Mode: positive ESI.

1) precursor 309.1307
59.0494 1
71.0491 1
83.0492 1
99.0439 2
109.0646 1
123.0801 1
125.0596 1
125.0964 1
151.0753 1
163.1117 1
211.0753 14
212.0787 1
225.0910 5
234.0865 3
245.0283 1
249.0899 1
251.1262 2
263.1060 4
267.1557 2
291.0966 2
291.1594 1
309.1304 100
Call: Composition C14H22NaO6+; not identified further. This scan alone may not settle the call. Observed at 178 s.

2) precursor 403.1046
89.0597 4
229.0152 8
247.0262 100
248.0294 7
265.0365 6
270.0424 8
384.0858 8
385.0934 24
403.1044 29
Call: Likely iron adduct ion: FeC16H27O8+. Observed at 174 s.

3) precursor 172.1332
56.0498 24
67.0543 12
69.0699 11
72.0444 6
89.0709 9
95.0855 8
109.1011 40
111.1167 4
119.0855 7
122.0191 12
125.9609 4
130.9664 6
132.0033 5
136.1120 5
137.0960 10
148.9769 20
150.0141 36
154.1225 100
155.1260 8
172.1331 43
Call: Ion C9H18NO2+, likely [M+H]+ of C9H17NO2; structure open. Observed at 169 s.
Peak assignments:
  172.1331 = C9H18NO2+ precursor
  154.1225 = C9H16NO+ (loss of H2O)
  137.0960 = C9H13O+ (loss of H2O + NH3)
  136.1120 = C9H14N+ (loss of 2 H2O)
  119.0855 = C9H11+ (loss of 2 H2O + NH3)
  111.1167 = C8H15+ (loss of CH3NO2)
  109.1011 = C8H13+ (loss of CH5NO2)
  95.0855 = C7H11+ (loss of C2H7NO2)
  72.0444 = C3H6NO+
  69.0699 = C5H9+
  67.0543 = C5H7+
  56.0498 = C3H6N+

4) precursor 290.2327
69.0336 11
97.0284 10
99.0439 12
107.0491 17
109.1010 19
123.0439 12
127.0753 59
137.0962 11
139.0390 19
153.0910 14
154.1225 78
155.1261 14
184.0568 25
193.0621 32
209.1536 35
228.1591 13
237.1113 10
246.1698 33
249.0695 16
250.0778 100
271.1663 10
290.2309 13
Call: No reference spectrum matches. Formula: undetermined. Fragments with one fitting formula: 69.0336 C4H5O+. Observed at 170 s.

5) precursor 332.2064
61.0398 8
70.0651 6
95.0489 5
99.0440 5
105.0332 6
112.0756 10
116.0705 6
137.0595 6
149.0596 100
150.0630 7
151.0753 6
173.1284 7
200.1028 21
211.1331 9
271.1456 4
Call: Ion formula probably C16H30NO6+. This scan alone may not settle the call. Observed at 171 s.
Peak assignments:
  211.1331 = C12H19O3+
  151.0753 = C9H11O2+
  149.0596 = C9H9O2+
  137.0595 = C8H9O2+
  105.0332 = C7H5O+
  99.0440 = C5H7O2+
  95.0489 = C6H7O+

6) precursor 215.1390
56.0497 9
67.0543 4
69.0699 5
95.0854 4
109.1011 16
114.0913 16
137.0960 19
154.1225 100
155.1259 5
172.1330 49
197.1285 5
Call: [M+H]+ of C10H18N2O3, probably Dethiobiotin, CC1NC(=O)NC1CCCCCC(=O)O. Observed at 169 s.
Peak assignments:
  197.1285 = C10H17N2O2+ (loss of H2O)
  172.1330 = C9H18NO2+ (loss of HNCO)
  154.1225 = C9H16NO+ (loss of CH3NO2)
  137.0960 = C9H13O+ (loss of CH6N2O2)
  114.0913 = C6H12NO+
  109.1011 = C8H13+
  95.0854 = C7H11+
  69.0699 = C5H9+
  67.0543 = C5H7+
  56.0497 = C3H6N+
Structure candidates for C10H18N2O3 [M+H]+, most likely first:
  Dethiobiotin, CC1NC(=O)NC1CCCCCC(=O)O: 0.78
  not listed: 0.22

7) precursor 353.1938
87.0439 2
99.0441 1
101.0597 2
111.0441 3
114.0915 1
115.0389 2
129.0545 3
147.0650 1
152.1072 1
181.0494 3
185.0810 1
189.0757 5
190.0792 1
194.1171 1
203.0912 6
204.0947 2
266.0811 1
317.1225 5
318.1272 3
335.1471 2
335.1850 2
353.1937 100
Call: Ion C17H30NaO6+, likely [M+Na]+ of C17H30O6; structure open. This scan alone may not settle the call. Observed at 179 s.
Peak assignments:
  353.1937 = C17H30NaO6+ precursor
  203.0912 = C9H15O5+
  189.0757 = C8H13O5+
  185.0810 = C9H13O4+
  181.0494 = C9H9O4+
  147.0650 = C6H11O4+
  129.0545 = C6H9O3+
  115.0389 = C5H7O3+
  111.0441 = C6H7O2+
  101.0597 = C5H9O2+
  99.0441 = C5H7O2+
  87.0439 = C4H7O2+

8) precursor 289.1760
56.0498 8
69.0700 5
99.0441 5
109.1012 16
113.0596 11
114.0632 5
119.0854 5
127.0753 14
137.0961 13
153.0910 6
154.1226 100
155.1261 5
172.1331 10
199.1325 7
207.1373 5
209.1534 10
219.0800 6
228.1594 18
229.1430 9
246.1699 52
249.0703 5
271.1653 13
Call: Ion C13H25N2O5+, likely [M+H]+ of C13H24N2O5; structure open. Observed at 170 s.
Peak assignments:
  271.1653 = C13H23N2O4+ (loss of H2O)
  246.1699 = C12H24NO4+ (loss of HNCO)
  229.1430 = C12H21O4+ (loss of CH4N2O)
  228.1594 = C12H22NO3+ (loss of CH3NO2)
  199.1325 = C11H19O3+ (loss of C2H6N2O2)
  172.1331 = C9H18NO2+
  154.1226 = C9H16NO+
  153.0910 = C9H13O2+
  137.0961 = C9H13O+
  127.0753 = C7H11O2+
  119.0854 = C9H11+
  113.0596 = C6H9O2+
  109.1012 = C8H13+
  99.0441 = C5H7O2+
  69.0700 = C5H9+
  56.0498 = C3H6N+

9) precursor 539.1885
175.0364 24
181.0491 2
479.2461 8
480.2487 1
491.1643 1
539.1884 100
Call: Ion C27H32NaO10+, likely [M+Na]+ of C27H32O10; structure open. Observed at 172 s.
Peak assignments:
  539.1884 = C27H32NaO10+ precursor
  181.0491 = C9H9O4+
  175.0364 = C8H8NaO3+
Structure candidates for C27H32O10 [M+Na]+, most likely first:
  COc1cc(C(O)C(CO)Oc2ccc(C(O)C(CO)c3ccc(O)c(OC)c3)cc2OC)ccc1O: 0.24
  not listed: 0.76

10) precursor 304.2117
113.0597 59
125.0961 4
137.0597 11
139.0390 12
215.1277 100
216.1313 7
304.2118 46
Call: Ion formula probably C15H30NO5+. This scan alone may not settle the call. Observed at 176 s.
Peak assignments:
  304.2118 = C15H30NO5+ precursor
  215.1277 = C11H19O4+ (loss of C4H11NO)
  139.0390 = C7H7O3+
  137.0597 = C8H9O2+
  125.0961 = C8H13O+
  113.0597 = C6H9O2+

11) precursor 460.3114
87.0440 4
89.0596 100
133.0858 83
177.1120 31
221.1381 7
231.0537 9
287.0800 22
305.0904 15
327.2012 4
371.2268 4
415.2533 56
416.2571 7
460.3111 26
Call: Tentatively PEG-10EO, CCOCCOCCOCCOCCOCCOCCOCCOCCOCCO (C20H42O10, [M+NH4]+). Observed at 173 s.
Peak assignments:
  460.3111 = C20H46NO10+ precursor
  415.2533 = C18H39O10+ (loss of C2H7N)
  371.2268 = C16H35O9+ (loss of C4H11NO)
  327.2012 = C14H31O8+
  221.1381 = C10H21O5+
  177.1120 = C8H17O4+
  133.0858 = C6H13O3+
  89.0596 = C4H9O2+
  87.0440 = C4H7O2+
Structure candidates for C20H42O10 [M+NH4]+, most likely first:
  PEG-10EO, CCOCCOCCOCCOCCOCCOCCOCCOCCOCCO: 0.54
  not listed: 0.46

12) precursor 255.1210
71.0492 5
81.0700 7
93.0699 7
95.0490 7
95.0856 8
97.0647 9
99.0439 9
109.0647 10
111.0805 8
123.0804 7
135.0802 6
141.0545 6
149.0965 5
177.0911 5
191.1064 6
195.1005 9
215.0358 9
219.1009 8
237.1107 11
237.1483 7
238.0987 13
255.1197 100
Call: Ion formula probably C11H20NaO5+. Another ion of the same compound would help confirm this. Observed at 180 s.
Peak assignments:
  255.1197 = C11H20NaO5+ precursor
  195.1005 = C11H15O3+ (loss of H5NaO2)
  177.0911 = C11H13O2+ (loss of H7NaO3)
  149.0965 = C10H13O+
  141.0545 = C7H9O3+
  135.0802 = C9H11O+
  123.0804 = C8H11O+
  111.0805 = C7H11O+
  109.0647 = C7H9O+
  99.0439 = C5H7O2+
  97.0647 = C6H9O+
  95.0856 = C7H11+
  95.0490 = C6H7O+
  93.0699 = C7H9+
  81.0700 = C6H9+
  71.0492 = C4H7O+

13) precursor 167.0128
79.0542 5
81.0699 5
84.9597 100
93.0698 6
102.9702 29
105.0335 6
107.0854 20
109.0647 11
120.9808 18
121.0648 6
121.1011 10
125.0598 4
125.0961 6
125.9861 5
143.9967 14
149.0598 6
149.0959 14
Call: Likely calcium adduct ion: CaC5H7N2O2+. Observed at 180 s.

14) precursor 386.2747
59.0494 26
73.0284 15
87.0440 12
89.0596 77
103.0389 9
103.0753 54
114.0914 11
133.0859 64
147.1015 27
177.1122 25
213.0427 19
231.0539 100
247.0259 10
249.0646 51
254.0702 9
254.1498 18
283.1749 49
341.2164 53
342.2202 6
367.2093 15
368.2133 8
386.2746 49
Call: Ion C17H40NO8+, likely [M+NH4]+ of C17H36O8; structure open. Observed at 175 s.
Peak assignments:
  386.2746 = C17H40NO8+ precursor
  341.2164 = C15H33O8+ (loss of C2H7N)
  283.1749 = C12H27O7+
  177.1122 = C8H17O4+
  147.1015 = C7H15O3+
  133.0859 = C6H13O3+
  103.0753 = C5H11O2+
  103.0389 = C4H7O3+
  89.0596 = C4H9O2+
  87.0440 = C4H7O2+
  73.0284 = C3H5O2+
  59.0494 = C3H7O+

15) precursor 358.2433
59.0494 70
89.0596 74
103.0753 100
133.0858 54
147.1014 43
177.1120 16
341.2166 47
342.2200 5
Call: [M+NH4]+ of C15H32O8, probably COCCOCCOCCOCCOCCOCCOCCO. Observed at 174 s.
Peak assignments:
  341.2166 = C15H33O8+ (loss of NH3)
  177.1120 = C8H17O4+
  147.1014 = C7H15O3+
  133.0858 = C6H13O3+
  103.0753 = C5H11O2+
  89.0596 = C4H9O2+
  59.0494 = C3H7O+
Structure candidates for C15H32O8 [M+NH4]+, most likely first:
  COCCOCCOCCOCCOCCOCCOCCO: 0.75
  not listed: 0.25

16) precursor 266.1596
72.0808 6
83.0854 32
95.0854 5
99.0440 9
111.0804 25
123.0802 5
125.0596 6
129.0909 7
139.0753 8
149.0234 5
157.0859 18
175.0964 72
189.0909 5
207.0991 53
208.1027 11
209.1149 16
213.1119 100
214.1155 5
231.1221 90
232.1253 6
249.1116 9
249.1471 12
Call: A weak lead: MG 8:1;O2, C11H20O6, [M+NH4]+. Observed at 174 s.
Peak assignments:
  231.1221 = C11H19O5+ (loss of H2O + NH3)
  213.1119 = C11H17O4+ (loss of 2 H2O + NH3)
  175.0964 = C8H15O4+ (loss of C3H9NO2)
  157.0859 = C8H13O3+
  139.0753 = C8H11O2+
  129.0909 = C7H13O2+
  125.0596 = C7H9O2+
  123.0802 = C8H11O+
  111.0804 = C7H11O+
  99.0440 = C5H7O2+
  95.0854 = C7H11+
  83.0854 = C6H11+

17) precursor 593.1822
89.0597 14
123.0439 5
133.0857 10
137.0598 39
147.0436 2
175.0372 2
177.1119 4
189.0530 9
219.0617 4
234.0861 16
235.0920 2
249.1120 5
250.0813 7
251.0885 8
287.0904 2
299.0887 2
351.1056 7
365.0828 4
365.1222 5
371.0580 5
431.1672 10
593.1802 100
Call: Ion C26H34NaO14+, likely [M+Na]+ of C26H34O14; structure open. This scan alone may not settle the call. Observed at 182 s.
Peak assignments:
  593.1802 = C26H34NaO14+ precursor
  431.1672 = C21H28NaO8+
  371.0580 = C13H16NaO11+
  365.1222 = C18H21O8+
  351.1056 = C15H20NaO8+
  299.0887 = C15H16NaO5+
  287.0904 = C16H15O5+
  251.0885 = C11H16NaO5+
  250.0813 = C11H15NaO5+•
  249.1120 = C14H17O4+
  234.0861 = C11H15NaO4+•
  219.0617 = C10H12NaO4+
  189.0530 = C9H10NaO3+
  177.1119 = C8H17O4+
  175.0372 = C8H8NaO3+
  147.0436 = C9H7O2+
  137.0598 = C8H9O2+
  133.0857 = C6H13O3+
  123.0439 = C7H7O2+
  89.0597 = C4H9O2+

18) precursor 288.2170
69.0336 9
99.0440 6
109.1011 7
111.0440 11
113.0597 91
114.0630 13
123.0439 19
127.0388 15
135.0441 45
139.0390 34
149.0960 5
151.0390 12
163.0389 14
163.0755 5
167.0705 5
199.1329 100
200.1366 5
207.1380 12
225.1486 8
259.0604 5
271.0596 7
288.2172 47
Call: Ion formula probably C15H30NO4+. Observed at 179 s.
Peak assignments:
  288.2172 = C15H30NO4+ precursor
  225.1486 = C13H21O3+ (loss of C2H9NO)
  207.1380 = C13H19O2+ (loss of C2H11NO2)
  199.1329 = C11H19O3+ (loss of C4H11NO)
  149.0960 = C10H13O+
  139.0390 = C7H7O3+
  135.0441 = C8H7O2+
  127.0388 = C6H7O3+
  123.0439 = C7H7O2+
  113.0597 = C6H9O2+
  111.0440 = C6H7O2+
  109.1011 = C8H13+
  99.0440 = C5H7O2+
  69.0336 = C4H5O+

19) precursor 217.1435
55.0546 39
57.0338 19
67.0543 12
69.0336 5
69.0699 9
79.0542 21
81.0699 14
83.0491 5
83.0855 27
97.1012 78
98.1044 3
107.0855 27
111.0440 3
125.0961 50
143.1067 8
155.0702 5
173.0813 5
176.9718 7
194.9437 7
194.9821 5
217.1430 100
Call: A weak lead: MG 8:0;O, C11H22O5, [M+H-H2O]+. Observed at 176 s.
Peak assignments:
  217.1430 = C11H21O4+ precursor
  173.0813 = C8H13O4+ (loss of C3H8)
  155.0702 = C8H11O3+ (loss of C3H10O)
  143.1067 = C8H15O2+ (loss of C3H6O2)
  125.0961 = C8H13O+ (loss of C3H8O3)
  111.0440 = C6H7O2+
  107.0855 = C8H11+
  97.1012 = C7H13+
  83.0855 = C6H11+
  83.0491 = C5H7O+
  81.0699 = C6H9+
  79.0542 = C6H7+
  69.0699 = C5H9+
  69.0336 = C4H5O+
  67.0543 = C5H7+
  57.0338 = C3H5O+
  55.0546 = C4H7+

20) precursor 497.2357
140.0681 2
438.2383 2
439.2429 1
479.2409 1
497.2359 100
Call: Composition C20H42KO11+; not identified further. Another ion of the same compound would help confirm this. Observed at 181 s.

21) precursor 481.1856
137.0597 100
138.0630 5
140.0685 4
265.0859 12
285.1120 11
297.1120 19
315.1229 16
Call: Ion formula probably C27H29O8+. Observed at 178 s.
Peak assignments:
  315.1229 = C18H19O5+
  297.1120 = C18H17O4+
  285.1120 = C17H17O4+
  265.0859 = C17H13O3+
  137.0597 = C8H9O2+

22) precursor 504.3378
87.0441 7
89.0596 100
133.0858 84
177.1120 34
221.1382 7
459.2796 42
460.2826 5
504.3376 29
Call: Tentatively CCOCCOCCOCCOCCOCCOCCOCCOCCOCCOCCO (C22H46O11, [M+NH4]+). Class: Organooxygen compounds. Observed at 181 s.
Peak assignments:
  504.3376 = C22H50NO11+ precursor
  459.2796 = C20H43O11+ (loss of C2H7N)
  221.1382 = C10H21O5+
  177.1120 = C8H17O4+
  133.0858 = C6H13O3+
  89.0596 = C4H9O2+
  87.0441 = C4H7O2+
Structure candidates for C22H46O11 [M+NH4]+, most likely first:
  CCOCCOCCOCCOCCOCCOCCOCCOCCOCCOCCO: 0.64
  OCCOCCOCCOCCOCCCCOCCOCCOCCOCCOCCO: 0.03
  not listed: 0.33

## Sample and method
Instrument: Q Exactive
Sample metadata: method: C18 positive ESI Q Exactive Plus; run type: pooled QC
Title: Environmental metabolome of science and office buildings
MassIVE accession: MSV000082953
